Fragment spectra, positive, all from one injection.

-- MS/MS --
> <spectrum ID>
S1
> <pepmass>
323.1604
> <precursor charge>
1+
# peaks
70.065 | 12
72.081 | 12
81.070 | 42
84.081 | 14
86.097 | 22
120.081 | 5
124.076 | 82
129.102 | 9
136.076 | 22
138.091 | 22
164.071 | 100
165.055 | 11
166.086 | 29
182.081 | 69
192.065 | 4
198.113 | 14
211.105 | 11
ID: Low-mass fragments fit 124.076 C7H10NO+, 86.097 C5H12N+, 81.070 C6H9+. Possible markers: 86.097 (leucine or isoleucine immonium). Ranked ion formulas (unconfirmed): C16H23N2O5+ 0.48. Elutes at 162 s.

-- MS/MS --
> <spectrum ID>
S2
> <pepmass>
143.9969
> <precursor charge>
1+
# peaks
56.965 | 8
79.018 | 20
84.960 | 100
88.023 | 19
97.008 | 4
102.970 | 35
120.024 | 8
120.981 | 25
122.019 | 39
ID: Reads as inorganic or metal-containing ion. A better scan would help confirm this. Elutes at 162 s.

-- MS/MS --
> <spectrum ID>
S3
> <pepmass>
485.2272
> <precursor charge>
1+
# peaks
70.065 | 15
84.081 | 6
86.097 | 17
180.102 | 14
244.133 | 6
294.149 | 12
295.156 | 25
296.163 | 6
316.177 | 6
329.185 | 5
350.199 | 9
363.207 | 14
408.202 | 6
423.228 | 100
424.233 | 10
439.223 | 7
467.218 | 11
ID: Neutral losses: H2O to 467.218. Ion formula probably C26H33N2O7+. Elutes at 161 s.

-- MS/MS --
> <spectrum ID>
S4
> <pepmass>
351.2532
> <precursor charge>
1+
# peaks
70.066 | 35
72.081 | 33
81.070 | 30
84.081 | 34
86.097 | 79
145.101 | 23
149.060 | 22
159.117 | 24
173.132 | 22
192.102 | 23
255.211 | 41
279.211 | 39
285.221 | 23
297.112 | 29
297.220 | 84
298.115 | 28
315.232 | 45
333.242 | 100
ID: Neutral losses: H2O to 333.242, 2 H2O to 315.232. Low-mass fragments fit 86.097 C5H12N+, 84.081 C5H10N+, 70.066 C4H8N+. Possible markers: 86.097 (leucine or isoleucine immonium), 84.081 (lysine or pipecolate immonium), 70.066 (proline immonium). Elutes at 160 s.

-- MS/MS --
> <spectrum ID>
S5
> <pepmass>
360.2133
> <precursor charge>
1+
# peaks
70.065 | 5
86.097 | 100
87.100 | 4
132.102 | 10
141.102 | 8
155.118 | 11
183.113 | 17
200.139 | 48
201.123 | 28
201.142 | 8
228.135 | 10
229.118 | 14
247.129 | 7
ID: Tentatively Leu-Asp-Ile, CCC(C)C(NC(=O)C(CC(=O)O)NC(=O)C(N)CC(C)C)C(=O)O or a related isomer (C16H29N3O6, [M+H]+). Elutes at 159 s.
Structure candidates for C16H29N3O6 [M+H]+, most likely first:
Leu-Asp-Ile, CCC(C)C(NC(=O)C(CC(=O)O)NC(=O)C(N)CC(C)C)C(=O)O, p=0.10
Ile-Asp-Ile, CCC(C)C(N)C(=O)NC(CC(=O)O)C(=O)NC(C(=O)O)C(C)CC, p=0.08
Leu-Asp-Leu, CC(C)CC(N)C(=O)NC(CC(=O)O)C(=O)NC(CC(C)C)C(=O)O, p=0.06
Ile-Asp-Leu, CCC(C)C(N)C(=O)NC(CC(=O)O)C(=O)NC(CC(C)C)C(=O)O, p=0.04
something else, p=0.72

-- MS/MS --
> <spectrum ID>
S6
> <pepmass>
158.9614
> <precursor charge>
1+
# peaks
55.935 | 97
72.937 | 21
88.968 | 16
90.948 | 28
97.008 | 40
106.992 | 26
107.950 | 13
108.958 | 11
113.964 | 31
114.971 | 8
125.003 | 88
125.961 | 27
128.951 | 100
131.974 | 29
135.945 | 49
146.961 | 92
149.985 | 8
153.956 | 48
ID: Reads as inorganic or metal-containing ion. Elutes at 160 s.

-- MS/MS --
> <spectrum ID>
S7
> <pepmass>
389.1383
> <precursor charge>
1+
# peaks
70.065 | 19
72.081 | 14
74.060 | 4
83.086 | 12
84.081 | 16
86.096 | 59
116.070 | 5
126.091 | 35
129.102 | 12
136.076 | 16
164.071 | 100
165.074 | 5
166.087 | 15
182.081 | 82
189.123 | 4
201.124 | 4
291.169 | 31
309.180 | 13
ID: Low-mass fragments fit 126.091 C7H12NO+, 86.096 C5H12N+, 70.065 C4H8N+. Possible markers: 86.096 (leucine or isoleucine immonium), 70.065 (proline immonium). Ranked ion formulas (unconfirmed): C16H25N2O7S+ 0.19; C17H21N6O3S+ 0.11. Elutes at 154 s.

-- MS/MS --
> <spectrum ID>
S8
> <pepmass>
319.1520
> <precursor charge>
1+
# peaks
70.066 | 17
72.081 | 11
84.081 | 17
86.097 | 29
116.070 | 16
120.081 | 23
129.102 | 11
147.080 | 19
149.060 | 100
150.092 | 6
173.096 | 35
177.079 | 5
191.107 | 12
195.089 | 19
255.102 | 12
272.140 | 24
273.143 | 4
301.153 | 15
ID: Low-mass fragments fit 120.081 C8H10N+, 86.097 C5H12N+, 70.066 C4H8N+. Possible markers: 120.081 (phenylalanine immonium), 86.097 (leucine or isoleucine immonium), 70.066 (proline immonium). Elutes at 156 s.

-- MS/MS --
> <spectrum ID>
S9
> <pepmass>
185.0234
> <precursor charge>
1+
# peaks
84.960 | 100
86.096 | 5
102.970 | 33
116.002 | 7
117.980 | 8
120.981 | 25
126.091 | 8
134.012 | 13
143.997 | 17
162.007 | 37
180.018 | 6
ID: Reads as calcium adduct ion (CaC5H9N2O3+). Elutes at 152 s.

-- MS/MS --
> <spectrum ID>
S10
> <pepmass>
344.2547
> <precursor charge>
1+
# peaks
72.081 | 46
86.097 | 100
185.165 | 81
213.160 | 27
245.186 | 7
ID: Tentatively Val-Leu-Ile, CCC(C)C(NC(=O)C(CC(C)C)NC(=O)C(N)C(C)C)C(=O)O or a related isomer (C17H33N3O4, [M+H]+). Elutes at 164 s.
Structure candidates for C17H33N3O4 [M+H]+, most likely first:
Val-Ile-Ile, CCC(C)C(NC(=O)C(NC(=O)C(N)C(C)C)C(C)CC)C(=O)O, p=0.06
Val-Ile-Leu, CCC(C)C(NC(=O)C(N)C(C)C)C(=O)NC(CC(C)C)C(=O)O, p=0.04
Val-Leu-Ile, CCC(C)C(NC(=O)C(CC(C)C)NC(=O)C(N)C(C)C)C(=O)O, p=0.03
something else, p=0.87

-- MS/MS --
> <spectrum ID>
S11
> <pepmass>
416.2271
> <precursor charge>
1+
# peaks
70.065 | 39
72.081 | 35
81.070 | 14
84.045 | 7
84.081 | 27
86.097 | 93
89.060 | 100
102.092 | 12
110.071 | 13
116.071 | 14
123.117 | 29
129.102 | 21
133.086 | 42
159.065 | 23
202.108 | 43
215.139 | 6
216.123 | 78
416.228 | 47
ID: Likely formula C20H33NO8 ([M+H]+, ion C20H34NO8+). A better scan would help confirm this. Elutes at 155 s.

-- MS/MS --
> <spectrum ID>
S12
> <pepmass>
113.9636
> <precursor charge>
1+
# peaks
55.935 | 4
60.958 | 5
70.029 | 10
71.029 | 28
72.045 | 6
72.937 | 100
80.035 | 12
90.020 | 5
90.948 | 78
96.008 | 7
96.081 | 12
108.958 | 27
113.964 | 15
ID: Reads as iron adduct ion (FeC2H4NO+). Elutes at 155 s.

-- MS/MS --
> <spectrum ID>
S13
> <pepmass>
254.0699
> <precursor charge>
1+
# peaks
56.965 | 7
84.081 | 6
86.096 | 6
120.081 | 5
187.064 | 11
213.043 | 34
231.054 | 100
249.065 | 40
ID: Reads as metal adduct ion. A better scan would help confirm this. Elutes at 158 s.

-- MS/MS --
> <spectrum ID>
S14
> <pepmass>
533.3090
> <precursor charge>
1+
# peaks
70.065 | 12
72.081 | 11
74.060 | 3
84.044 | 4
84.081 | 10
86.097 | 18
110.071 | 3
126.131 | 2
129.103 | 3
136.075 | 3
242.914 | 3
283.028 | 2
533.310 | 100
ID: Low-mass fragments fit 86.097 C5H12N+, 72.081 C4H10N+, 70.065 C4H8N+. Possible markers: 86.097 (leucine or isoleucine immonium), 70.065 (proline immonium). Elutes at 160 s.

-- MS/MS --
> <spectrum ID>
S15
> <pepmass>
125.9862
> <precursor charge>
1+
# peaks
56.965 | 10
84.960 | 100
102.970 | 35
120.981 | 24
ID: Reads as calcium adduct ion (CaC3H4NO2+). Elutes at 160 s.

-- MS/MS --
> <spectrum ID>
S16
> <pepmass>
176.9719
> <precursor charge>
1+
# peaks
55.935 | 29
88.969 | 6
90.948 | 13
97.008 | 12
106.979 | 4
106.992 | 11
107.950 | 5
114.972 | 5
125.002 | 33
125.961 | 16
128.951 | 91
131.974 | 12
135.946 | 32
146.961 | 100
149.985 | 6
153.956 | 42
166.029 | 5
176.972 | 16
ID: Reads as inorganic or metal-containing ion. Elutes at 163 s.

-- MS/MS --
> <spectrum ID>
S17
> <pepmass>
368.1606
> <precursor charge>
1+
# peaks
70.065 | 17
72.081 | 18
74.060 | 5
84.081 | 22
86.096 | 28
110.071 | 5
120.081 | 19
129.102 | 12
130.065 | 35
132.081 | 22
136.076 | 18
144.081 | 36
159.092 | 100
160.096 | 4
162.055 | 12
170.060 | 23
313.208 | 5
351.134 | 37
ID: Neutral losses: NH3 to 351.134. Tentatively Tryptophyltyrosine, NC(Cc1c[nH]c2ccccc12)C(=O)NC(Cc1ccc(O)cc1)C(=O)O or a related isomer (C20H21N3O4, [M+H]+). Likely class: Carboxylic acids and derivatives. Elutes at 153 s.
Structure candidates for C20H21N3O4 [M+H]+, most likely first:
Tryptophyltyrosine, NC(Cc1c[nH]c2ccccc12)C(=O)NC(Cc1ccc(O)cc1)C(=O)O, p=0.70
YW dipeptide, NC(Cc1ccc(O)cc1)C(=O)NC(Cc1c[nH]c2ccccc12)C(=O)O, p=0.04
something else, p=0.26

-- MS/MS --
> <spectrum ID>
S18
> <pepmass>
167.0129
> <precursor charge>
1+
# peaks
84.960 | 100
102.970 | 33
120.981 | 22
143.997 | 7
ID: Reads as inorganic or metal-containing ion. Elutes at 159 s.

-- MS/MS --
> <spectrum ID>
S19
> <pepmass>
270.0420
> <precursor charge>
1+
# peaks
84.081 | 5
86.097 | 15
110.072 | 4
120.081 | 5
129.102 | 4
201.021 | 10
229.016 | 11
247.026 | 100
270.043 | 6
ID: Reads as iron adduct ion (FeC10H16NO4+). Elutes at 159 s.

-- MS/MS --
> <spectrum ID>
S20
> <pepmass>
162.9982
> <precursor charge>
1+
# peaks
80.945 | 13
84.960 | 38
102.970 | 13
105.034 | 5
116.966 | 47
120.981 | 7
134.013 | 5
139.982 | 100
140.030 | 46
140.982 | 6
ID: Reads as inorganic or metal-containing ion. A better scan would help confirm this. Elutes at 161 s.

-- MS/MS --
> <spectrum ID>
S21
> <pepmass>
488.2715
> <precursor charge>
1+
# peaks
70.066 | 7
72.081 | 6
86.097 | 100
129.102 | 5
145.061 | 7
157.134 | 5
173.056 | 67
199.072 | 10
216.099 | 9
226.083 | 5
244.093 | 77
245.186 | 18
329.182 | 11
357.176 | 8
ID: Ion formula probably C21H38N5O8+. Elutes at 160 s.

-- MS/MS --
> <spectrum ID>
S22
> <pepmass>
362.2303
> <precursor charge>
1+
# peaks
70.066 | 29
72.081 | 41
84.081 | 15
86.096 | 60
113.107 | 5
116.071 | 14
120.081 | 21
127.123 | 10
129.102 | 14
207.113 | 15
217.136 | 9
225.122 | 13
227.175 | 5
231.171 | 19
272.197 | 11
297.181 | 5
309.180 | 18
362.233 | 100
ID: Low-mass fragments fit 86.096 C5H12N+, 72.081 C4H10N+, 70.066 C4H8N+. Possible markers: 86.096 (leucine or isoleucine immonium), 70.066 (proline immonium). Elutes at 153 s.

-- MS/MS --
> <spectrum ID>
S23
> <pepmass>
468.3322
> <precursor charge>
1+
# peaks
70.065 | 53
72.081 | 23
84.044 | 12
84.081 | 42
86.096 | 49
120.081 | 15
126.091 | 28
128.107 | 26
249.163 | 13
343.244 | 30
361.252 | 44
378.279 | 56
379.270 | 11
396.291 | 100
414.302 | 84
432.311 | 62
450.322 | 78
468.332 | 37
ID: Neutral losses: H2O to 450.322, 2 H2O to 432.311, 3 H2O to 414.302. Ion formula probably C26H46NO6+. Elutes at 164 s.

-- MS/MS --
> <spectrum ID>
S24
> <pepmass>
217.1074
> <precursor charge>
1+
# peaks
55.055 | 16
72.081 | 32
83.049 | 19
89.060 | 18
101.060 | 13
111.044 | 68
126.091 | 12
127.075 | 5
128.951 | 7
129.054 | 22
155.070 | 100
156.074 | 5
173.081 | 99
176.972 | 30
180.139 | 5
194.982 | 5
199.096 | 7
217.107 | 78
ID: Neutral losses: C6H10O5 to 55.055. Tentatively Lactone G (AA-DEG), O=C1CCCCC(=O)OCCOCCO1 (C10H16O5, [M+H]+). Elutes at 159 s.
Structure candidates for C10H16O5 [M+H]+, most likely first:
Lactone G (AA-DEG), O=C1CCCCC(=O)OCCOCCO1, p=0.60
something else, p=0.40

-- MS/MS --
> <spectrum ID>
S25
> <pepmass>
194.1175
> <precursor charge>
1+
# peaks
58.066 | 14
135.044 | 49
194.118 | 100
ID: Neutral losses: C3H9N to 135.044. Tentatively (4-carboxyphenyl)methyl-trimethylazanium, C[N+](C)(C)Cc1ccc(C(=O)O)cc1 (C11H16NO2, [M]+). Elutes at 157 s.
Structure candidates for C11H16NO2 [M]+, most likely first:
(4-carboxyphenyl)methyl-trimethylazanium, C[N+](C)(C)Cc1ccc(C(=O)O)cc1, p=0.57
(3-carboxyphenyl)methyl-trimethylazanium, C[N+](C)(C)Cc1cccc(C(=O)O)c1, p=0.06
something else, p=0.37

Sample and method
Source: Rattus norvegicus
Instrument: maXis
Run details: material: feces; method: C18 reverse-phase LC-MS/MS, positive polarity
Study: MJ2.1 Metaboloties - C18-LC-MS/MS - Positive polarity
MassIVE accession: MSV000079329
